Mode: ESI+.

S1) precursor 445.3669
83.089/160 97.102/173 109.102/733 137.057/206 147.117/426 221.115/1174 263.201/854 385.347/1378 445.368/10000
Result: Ion formula probably C29H49O3+. Likely class: Steroids and steroid derivatives. Estimated probability 0.83. Retention 394 s.
Fragment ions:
  m/z 97.102 C7H13+
  m/z 109.102 C8H13+
  m/z 147.117 C11H15+
  m/z 263.201 C17H27O2+
  m/z 385.347 C27H45O+ (loss of C2H4O2)
  m/z 445.368 C29H49O3+ (precursor)
Ranked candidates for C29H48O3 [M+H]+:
  CC(=O)OC1CCC2(C)C3CCC4(C)C(C(C)CCCC(C)C)CCC4C3CC3OC32C1 (16%)
  CC(=O)OC1CCC2(C)C(C1)C(=O)CC1C2CCC2(C)C(C(C)CCCC(C)C)CCC12 (11%)
  CC(=O)OC1CC=C(C)C2CCC3(C)C(C(C)CCCC(C)C)CCC3C2CCC(=O)C1 (9%)
  CC(=O)OC1CC2(C)C(CCC3C2CCC2(C)C(C(C)CCCC(C)C)CCC32)CC1=O (7%)
  CC(=O)OCC(C)CCCC(C)C1CCC2C3CC(=O)C4CCCCC4(C)C3CCC12C (5%)
  not listed (52%)

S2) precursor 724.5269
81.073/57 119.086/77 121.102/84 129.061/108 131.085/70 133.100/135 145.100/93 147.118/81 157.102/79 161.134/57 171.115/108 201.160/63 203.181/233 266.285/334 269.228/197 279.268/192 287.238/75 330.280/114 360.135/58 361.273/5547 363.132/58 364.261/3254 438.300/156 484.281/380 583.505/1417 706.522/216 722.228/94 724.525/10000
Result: A weak lead: PE O-36:5, C41H74NO7P, [M+H]+. Estimated probability 0.59. Retention 397 s.
Fragment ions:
  m/z 266.285 C18H36N+
  m/z 361.273 C23H37O3+
  m/z 364.261 C18H39NO4P+
  m/z 484.281 C25H43NO6P+
  m/z 724.525 C41H75NO7P+ (precursor)

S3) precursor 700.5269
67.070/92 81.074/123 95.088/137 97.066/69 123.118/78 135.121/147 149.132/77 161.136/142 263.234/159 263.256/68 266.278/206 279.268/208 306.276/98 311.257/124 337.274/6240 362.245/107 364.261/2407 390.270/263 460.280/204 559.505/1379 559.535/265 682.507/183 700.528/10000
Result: A weak lead: PE O-34:3, C39H74NO7P, [M+H]+. Estimated probability 0.57. Retention 404 s.
Fragment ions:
  m/z 337.274 C21H37O3+
  m/z 364.261 C18H39NO4P+
  m/z 700.528 C39H75NO7P+ (precursor)

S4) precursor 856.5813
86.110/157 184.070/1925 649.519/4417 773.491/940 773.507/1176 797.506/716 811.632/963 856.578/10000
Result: A weak lead: PC 40:6, C48H84NO8P, [M+Na]+. A better scan would help confirm this. Estimated probability 0.57. Retention 406 s.
Fragment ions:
  m/z 773.507 C43H75NaO8P+ (loss of C5H9N)
  m/z 797.506 C45H75NaO8P+ (loss of C3H9N)
  m/z 856.578 C48H84NNaO8P+ (precursor)

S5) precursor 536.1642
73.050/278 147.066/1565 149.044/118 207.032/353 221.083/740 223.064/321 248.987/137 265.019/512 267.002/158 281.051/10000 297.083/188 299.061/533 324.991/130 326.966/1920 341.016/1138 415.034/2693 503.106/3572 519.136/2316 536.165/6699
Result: Reads as siloxane background ion. Estimated probability 0.95. Retention 409 s.

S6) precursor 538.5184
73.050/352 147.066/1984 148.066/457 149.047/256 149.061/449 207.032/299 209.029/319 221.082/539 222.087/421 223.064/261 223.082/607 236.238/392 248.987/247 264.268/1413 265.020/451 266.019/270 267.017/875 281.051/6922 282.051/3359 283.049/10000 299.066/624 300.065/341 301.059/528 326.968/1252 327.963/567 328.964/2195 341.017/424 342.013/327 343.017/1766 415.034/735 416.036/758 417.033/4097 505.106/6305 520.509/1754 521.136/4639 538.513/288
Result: The ion is C34H68NO3+. Much of the strong signal is not assigned to this ion. Retention 412 s.

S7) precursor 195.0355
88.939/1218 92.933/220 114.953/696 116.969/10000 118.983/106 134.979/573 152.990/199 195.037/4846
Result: Reads as inorganic or metal-containing ion. Estimated probability 0.80. Retention 417 s.

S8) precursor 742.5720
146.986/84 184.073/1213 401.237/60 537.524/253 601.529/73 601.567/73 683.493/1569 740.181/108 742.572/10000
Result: Ion formula probably C42H81NO7P+. Retention 417 s.

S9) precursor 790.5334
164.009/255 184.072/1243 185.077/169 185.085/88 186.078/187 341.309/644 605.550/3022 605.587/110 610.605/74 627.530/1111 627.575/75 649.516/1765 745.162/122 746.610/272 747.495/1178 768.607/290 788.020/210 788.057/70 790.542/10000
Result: Ion formula probably C45H77NO8P+. A better scan would help confirm this. Estimated probability 0.79. Retention 420 s.
Fragment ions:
  m/z 341.309 C24H39N+•
  m/z 605.550 C39H73O4+
  m/z 747.495 C43H72O8P+ (loss of C2H5N)
  m/z 790.542 C45H77NO8P+ (precursor)

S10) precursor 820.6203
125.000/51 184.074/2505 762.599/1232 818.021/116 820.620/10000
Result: Likely the lipid PC O-40:6 (C48H86NO7P, [M+H]+). Estimated probability 0.82. Retention 425 s.
Fragment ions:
  m/z 184.074 C5H15NO4P+
  m/z 820.620 C48H87NO7P+ (precursor)

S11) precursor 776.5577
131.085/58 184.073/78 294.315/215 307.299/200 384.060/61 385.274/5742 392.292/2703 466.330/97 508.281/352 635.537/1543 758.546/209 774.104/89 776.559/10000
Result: A weak lead: PE O-40:7, C45H78NO7P, [M+H]+. Estimated probability 0.51. Retention 428 s.
Fragment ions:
  m/z 385.274 C25H37O3+
  m/z 392.292 C20H43NO4P+
  m/z 508.281 C27H43NO6P+
  m/z 776.559 C45H79NO7P+ (precursor)

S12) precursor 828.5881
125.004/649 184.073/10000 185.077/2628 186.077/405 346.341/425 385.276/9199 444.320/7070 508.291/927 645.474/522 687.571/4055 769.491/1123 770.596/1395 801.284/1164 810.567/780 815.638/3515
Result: Ion formula probably C49H83NO7P+. A better scan would help confirm this. Estimated probability 0.75. Retention 439 s.
Fragment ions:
  m/z 184.073 C5H15NO4P+
  m/z 687.571 C47H75O3+
  m/z 770.596 C48H83O5P+•

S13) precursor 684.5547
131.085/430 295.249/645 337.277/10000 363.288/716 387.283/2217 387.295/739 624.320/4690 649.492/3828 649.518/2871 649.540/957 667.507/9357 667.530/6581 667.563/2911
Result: The ion is C43H74NO5+. Retention 440 s.

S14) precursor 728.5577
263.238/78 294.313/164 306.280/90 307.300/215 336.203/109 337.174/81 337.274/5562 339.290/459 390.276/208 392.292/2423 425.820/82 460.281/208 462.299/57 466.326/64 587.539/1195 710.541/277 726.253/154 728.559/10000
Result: A weak lead: PE O-36:3, C41H78NO7P, [M+H]+. Estimated probability 0.52. Retention 440 s.
Fragment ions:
  m/z 337.274 C21H37O3+
  m/z 339.290 C21H39O3+
  m/z 392.292 C20H43NO4P+
  m/z 587.539 C39H71O3+
  m/z 728.559 C41H79NO7P+ (precursor)

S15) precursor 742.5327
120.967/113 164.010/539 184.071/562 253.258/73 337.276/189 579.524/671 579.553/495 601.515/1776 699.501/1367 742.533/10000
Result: Ion formula probably C39H78NNaO8P+. Likely class: Glycerophospholipids. Estimated probability 0.87. Retention 440 s.
Fragment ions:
  m/z 337.276 C24H35N+•
  m/z 601.515 C37H70NaO4+
  m/z 742.533 C39H78NNaO8P+ (precursor)

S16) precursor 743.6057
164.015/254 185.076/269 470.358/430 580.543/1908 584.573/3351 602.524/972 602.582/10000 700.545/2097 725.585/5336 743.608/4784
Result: The ion is C42H84N2O6P+. A better scan would help confirm this. Retention 442 s.

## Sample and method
Organism listed for the study: Homo sapiens/Rattus norvegicus
Method: QTOF positive mode
Title: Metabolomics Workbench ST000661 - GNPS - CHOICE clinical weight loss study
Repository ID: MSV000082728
